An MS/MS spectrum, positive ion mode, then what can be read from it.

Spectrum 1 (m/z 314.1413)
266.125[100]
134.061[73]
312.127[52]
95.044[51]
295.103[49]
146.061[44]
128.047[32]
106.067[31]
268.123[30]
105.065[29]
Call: Low-mass fragments fit 105.065 C3H9N2O2+. Observed at 838 s.

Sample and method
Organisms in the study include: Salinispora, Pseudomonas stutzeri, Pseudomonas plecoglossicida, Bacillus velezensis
MS platform: micrOTOF-Q II
Preparation in this study: Cultivation in A1 liquid medium, ethyl acetate extraction, LC-MS on micrOTOF-Q II.
Sample: material: culture extract; medium: A1 liquid medium; extract: ethyl acetate
Dataset: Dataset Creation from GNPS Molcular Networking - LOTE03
Keywords: Marine, Bacteria
